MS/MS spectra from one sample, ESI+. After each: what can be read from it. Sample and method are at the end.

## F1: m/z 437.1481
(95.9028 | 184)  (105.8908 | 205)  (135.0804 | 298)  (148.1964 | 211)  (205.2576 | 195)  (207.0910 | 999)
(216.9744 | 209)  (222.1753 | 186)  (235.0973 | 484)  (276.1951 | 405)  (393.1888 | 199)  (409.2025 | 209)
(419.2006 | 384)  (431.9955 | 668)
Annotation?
[M+H]+ of C22H21ClN6O2; probably Losartan carboxylic acid, CCCCc1nc(Cl)c(C(=O)O)n1Cc1ccc(-c2ccccc2-c2nn[nH]n2)cc1 or a near isomer. Retention time: 7.5 min.

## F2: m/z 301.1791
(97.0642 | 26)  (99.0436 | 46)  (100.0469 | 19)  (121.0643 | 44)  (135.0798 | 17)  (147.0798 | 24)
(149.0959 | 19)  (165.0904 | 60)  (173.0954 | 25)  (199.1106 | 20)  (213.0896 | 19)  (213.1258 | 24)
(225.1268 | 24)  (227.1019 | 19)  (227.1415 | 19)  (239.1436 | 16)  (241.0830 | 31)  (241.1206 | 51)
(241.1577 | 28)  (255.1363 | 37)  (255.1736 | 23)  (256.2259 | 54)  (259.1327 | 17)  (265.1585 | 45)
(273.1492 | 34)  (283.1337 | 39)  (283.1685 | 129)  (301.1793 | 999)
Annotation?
Likely formula C19H24O3 ([M+H]+, ion C19H25O3+). Estimated probability 0.72. Retention time: 5.7 min.
Assigned peaks: 97.0642 C6H9O+ | 99.0436 C5H7O2+ | 121.0643 C8H9O+ | 135.0798 C9H11O+ | 147.0798 C10H11O+ | 149.0959 C10H13O+ | 165.0904 C10H13O2+ | 173.0954 C12H13O+ | 199.1106 C14H15O+ | 213.0896 C14H13O2+ loss of C5H12O | 213.1258 C15H17O+ loss of C4H8O2 | 225.1268 C16H17O+ loss of C3H8O2 | 227.1415 C16H19O+ loss of C3H6O2 | 241.1206 C16H17O2+ loss of C3H8O | 241.1577 C17H21O+ loss of C2H4O2 | 255.1363 C17H19O2+ loss of C2H6O | 255.1736 C18H23O+ loss of CH2O2 | 259.1327 C16H19O3+ loss of C3H6 | 265.1585 C19H21O+ loss of 2 H2O | 283.1685 C19H23O2+ loss of H2O | 301.1793 C19H25O3+ precursor
Ranked candidates for C19H24O3 [M+H]+: Adrenosterone, CC12CC(=O)C3C(CC=C4CC(=O)CCC43C)C1CCC2=O 0.30 | CC12CC(=O)CC1C1CCC3=CC(=O)CCC3(C)C1C(=O)C2 0.11 | CC1C=C2CC(=O)CCC2C2C(=O)CC3(C)C(=O)CCC3C12 0.07 | none of these 0.52

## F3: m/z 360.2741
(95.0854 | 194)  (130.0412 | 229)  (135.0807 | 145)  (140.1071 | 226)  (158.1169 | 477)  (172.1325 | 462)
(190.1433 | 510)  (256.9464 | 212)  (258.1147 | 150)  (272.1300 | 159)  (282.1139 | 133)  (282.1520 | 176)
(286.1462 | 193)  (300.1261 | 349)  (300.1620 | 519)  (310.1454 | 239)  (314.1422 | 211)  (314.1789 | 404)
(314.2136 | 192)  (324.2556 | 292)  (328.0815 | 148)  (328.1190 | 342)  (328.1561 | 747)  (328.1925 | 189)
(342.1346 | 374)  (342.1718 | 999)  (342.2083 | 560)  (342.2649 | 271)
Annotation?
Best ion formula, uncertain: C19H38NO5+. Retention time: 6.7 min.

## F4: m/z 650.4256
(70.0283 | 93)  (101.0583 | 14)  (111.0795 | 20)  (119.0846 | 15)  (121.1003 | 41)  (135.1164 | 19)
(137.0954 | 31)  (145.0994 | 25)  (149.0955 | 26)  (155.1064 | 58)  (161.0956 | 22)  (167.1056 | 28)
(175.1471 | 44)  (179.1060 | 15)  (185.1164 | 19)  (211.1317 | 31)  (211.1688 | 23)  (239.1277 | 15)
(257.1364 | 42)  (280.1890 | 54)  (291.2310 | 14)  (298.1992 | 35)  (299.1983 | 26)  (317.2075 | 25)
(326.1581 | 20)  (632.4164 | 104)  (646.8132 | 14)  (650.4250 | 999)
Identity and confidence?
Best ion formula, uncertain: C36H60NO9+. Estimated probability 0.61. Retention time: 7.6 min.
Assigned peaks: 70.0283 C3H4NO+ | 101.0583 C5H9O2+ | 111.0795 C7H11O+ | 119.0846 C9H11+ | 121.1003 C9H13+ | 135.1164 C10H15+ | 137.0954 C9H13O+ | 149.0955 C10H13O+ | 155.1064 C9H15O2+ | 161.0956 C11H13O+ | 167.1056 C10H15O2+ | 175.1471 C13H19+ | 179.1060 C11H15O2+ | 185.1164 C10H17O3+ | 211.1317 C12H19O3+ | 211.1688 C13H23O2+ | 239.1277 C13H19O4+ | 257.1364 C13H21O5+ | 280.1890 C16H26NO3+ | 291.2310 C19H31O2+ | 298.1992 C16H28NO4+ | 299.1983 C20H27O2+ | 326.1581 C16H24NO6+ | 650.4250 C36H60NO9+ precursor

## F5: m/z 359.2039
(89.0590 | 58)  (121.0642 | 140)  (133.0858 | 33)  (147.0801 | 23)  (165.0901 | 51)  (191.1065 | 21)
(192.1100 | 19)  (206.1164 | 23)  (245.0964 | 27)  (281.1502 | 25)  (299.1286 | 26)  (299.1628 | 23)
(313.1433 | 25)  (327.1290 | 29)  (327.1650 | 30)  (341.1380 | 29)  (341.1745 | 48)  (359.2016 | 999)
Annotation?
Small ions: 133.0858 C6H13O3+, 121.0642 C8H9O+, 89.0590 C4H9O2+. Commonly read as 133.0858 (polyethylene glycol unit), 89.0590 (polyethylene glycol unit), though other structures fit. No formula scored well. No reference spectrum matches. Retention time: 5.9 min.

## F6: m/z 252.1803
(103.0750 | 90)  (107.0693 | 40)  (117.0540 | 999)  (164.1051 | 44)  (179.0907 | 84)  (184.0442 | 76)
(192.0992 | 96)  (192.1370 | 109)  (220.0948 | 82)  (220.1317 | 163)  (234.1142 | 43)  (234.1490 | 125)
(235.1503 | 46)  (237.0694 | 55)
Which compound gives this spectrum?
Likely formula C11H22O5 ([M+NH4]+, ion C11H26NO5+). Estimated probability 0.90. Retention time: 6.3 min.
Assigned peaks: 103.0750 C5H11O2+ | 117.0540 C5H9O3+ | 179.0907 C7H15O5+ loss of C4H11N

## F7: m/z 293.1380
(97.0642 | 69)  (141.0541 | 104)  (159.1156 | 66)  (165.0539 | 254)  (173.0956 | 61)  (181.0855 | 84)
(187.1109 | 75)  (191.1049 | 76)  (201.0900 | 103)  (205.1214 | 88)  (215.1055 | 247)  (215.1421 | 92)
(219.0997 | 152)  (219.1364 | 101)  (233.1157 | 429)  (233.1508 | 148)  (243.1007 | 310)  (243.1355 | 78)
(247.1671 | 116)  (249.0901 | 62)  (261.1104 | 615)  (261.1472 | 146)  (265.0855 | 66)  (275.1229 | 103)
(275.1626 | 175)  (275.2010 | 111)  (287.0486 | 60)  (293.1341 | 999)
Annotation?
Precursor loses CH4O to 261.1104, C2H4O2 to 233.1157, C2H2O3 to 219.1364. Candidate ion formulas, none certain: C16H21O5+ (66% of fragment height). Top candidate: [M+H]+ of C16H20O5. Assuming C16H21O5+: fragments: 261.1104 C15H17O4+, 243.1007 C15H15O3+, 233.1157 C14H17O3+, 219.1364 C14H19O2+, 219.0997 C13H15O3+, 215.1421 C15H19O+, 215.1055 C14H15O2+, 205.1214 C13H17O2+, 201.0900 C13H13O2+, 191.1049 C12H15O2+, 187.1109 C13H15O+, 181.0855 C10H13O3+, 173.0956 C12H13O+, 165.0539 C9H9O3+, 159.1156 C12H15+, 141.0541 C7H9O3+, 97.0642 C6H9O+. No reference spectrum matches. Retention time: 7.2 min.

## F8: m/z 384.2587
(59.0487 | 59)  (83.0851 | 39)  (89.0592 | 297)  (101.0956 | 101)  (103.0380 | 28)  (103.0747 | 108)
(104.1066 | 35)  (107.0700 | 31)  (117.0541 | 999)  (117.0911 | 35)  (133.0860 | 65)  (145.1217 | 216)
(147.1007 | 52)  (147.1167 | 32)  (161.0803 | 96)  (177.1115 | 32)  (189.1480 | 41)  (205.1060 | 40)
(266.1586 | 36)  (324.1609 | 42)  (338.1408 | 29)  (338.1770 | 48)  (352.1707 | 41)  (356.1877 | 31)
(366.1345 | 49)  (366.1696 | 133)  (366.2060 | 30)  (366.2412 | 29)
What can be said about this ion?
Small ions: 161.0803 C7H13O4+, 147.1007 C7H15O3+, 145.1217 C8H17O2+, 117.0541 C5H9O3+, 103.0747 C5H11O2+, 101.0956 C6H13O+, 89.0592 C4H9O2+, 59.0487 C3H7O+. Commonly read as 89.0592 (polyethylene glycol unit), though other structures fit. Candidate ion formulas, none certain: C17H38NO8+ (73% of fragment height). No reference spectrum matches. Retention time: 6.7 min.

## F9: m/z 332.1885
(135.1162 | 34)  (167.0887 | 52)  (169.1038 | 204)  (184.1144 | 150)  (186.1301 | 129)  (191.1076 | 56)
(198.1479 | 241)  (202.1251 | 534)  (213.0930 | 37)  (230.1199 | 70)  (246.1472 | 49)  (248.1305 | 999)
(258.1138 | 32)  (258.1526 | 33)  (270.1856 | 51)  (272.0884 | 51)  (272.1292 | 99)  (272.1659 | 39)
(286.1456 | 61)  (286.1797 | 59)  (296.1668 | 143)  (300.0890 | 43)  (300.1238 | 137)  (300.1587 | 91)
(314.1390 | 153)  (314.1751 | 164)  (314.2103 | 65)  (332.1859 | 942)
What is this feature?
Likely formula C16H29NO4S ([M+H]+, ion C16H30NO4S+). Estimated probability 0.90. Retention time: 6.1 min.
Assigned peaks: 167.0887 C10H15S+ | 169.1038 C10H17S+ | 184.1144 C10H18NS+ | 186.1301 C10H20NS+ | 198.1479 C11H20NO2+ | 202.1251 C10H20NOS+ | 230.1199 C11H20NO2S+ | 246.1472 C15H20NO2+ loss of CH10O2S | 248.1305 C11H22NO3S+ loss of C5H8O | 286.1456 C14H24NO3S+ loss of C2H6O | 296.1668 C16H26NO2S+ loss of 2 H2O | 332.1859 C16H30NO4S+ precursor

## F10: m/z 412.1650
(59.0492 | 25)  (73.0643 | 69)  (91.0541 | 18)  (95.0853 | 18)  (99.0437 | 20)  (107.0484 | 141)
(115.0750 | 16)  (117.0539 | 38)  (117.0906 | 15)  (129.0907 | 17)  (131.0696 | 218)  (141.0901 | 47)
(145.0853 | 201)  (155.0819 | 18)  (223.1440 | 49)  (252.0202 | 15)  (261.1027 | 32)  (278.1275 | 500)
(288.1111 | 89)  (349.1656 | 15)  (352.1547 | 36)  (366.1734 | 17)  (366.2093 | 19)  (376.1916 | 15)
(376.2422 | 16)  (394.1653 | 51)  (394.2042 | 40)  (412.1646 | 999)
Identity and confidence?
[M+H]+ of C25H21N3O3; best candidate, uncertain: Coelenteramide, O=C(Cc1ccc(O)cc1)Nc1ncc(-c2ccc(O)cc2)nc1Cc1ccccc1. Class: Benzene and substituted derivatives. Estimated probability 0.52. Retention time: 6.9 min.
Assigned peaks: 59.0492 C3H7O+ | 73.0643 C4H9O+ | 107.0484 C7H7O+ | 117.0539 C5H9O3+ | 131.0696 C6H11O3+ | 141.0901 C8H13O2+ | 145.0853 C7H13O3+ | 278.1275 C17H16N3O+ | 288.1111 C18H14N3O+ | 412.1646 C25H22N3O3+ precursor
Ranked candidates for C25H21N3O3 [M+H]+: Coelenteramide, O=C(Cc1ccc(O)cc1)Nc1ncc(-c2ccc(O)cc2)nc1Cc1ccccc1 0.52 | none of these 0.48

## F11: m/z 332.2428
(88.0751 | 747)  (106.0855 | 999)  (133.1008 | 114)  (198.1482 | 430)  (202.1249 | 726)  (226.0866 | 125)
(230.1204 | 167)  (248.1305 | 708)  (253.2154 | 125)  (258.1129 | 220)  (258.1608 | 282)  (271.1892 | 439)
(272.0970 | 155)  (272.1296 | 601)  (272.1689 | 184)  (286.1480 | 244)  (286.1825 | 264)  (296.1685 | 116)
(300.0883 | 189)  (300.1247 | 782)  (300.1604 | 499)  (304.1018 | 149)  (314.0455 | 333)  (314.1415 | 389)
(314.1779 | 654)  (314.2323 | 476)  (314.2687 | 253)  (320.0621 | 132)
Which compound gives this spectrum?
Best ion formula, uncertain: C17H34NO5+. Retention time: 6.8 min.

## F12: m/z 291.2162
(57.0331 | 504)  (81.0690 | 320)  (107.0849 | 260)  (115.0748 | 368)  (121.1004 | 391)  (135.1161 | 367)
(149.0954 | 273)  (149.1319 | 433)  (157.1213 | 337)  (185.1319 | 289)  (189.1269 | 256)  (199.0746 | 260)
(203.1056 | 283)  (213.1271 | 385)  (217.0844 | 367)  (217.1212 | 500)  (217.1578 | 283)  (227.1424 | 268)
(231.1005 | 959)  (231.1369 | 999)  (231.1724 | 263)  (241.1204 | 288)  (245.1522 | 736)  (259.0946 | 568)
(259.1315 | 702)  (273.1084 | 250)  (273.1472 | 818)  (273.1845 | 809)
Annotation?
The ion is C15H31O5+. This scan alone may not settle the call. Retention time: 6.8 min.

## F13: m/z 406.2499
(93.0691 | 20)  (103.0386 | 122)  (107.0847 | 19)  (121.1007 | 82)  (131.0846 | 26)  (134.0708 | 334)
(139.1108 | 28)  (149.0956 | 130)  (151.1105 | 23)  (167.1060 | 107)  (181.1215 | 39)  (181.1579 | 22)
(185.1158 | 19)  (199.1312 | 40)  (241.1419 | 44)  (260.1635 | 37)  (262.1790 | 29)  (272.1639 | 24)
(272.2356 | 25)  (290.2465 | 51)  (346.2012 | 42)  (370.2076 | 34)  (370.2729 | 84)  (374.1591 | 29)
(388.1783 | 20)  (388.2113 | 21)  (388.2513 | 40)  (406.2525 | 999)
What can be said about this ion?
Precursor loses HCl to 370.2729. Small ions: 167.1060 C10H15O2+, 149.0956 C10H13O+, 139.1108 C9H15O+, 134.0708 C7H8N3+, 131.0846 C10H11+, 121.1007 C9H13+, 107.0847 C8H11+, 103.0386 C4H7O3+, 93.0691 C7H9+. No formula scored well. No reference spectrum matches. Retention time: 7.5 min.

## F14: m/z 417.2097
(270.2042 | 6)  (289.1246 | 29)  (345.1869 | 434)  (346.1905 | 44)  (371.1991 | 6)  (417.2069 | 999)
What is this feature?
Best ion formula, uncertain: C18H34NaO9+. Another ion of the same compound would help confirm this. Estimated probability 0.63. Retention time: 6.4 min.
Assigned peaks: 289.1246 C11H22NaO7+ | 345.1869 C15H30NaO7+ loss of C3H4O2 | 417.2069 C18H34NaO9+ precursor

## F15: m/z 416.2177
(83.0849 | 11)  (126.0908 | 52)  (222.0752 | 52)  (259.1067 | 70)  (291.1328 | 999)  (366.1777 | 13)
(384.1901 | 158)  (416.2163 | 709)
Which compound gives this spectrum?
Likely formula C22H29N3O5 ([M+H]+, ion C22H30N3O5+). Estimated probability 0.85. Retention time: 7.6 min.
Assigned peaks: 126.0908 C7H12NO+ | 222.0752 C11H12NO4+ | 259.1067 C14H15N2O3+ | 291.1328 C15H19N2O4+ | 384.1901 C21H26N3O4+ loss of CH4O | 416.2163 C22H30N3O5+ precursor

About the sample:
Source given for the study: environmental samples
Mass spectrometer: LTQ Orbitrap Elite
Material: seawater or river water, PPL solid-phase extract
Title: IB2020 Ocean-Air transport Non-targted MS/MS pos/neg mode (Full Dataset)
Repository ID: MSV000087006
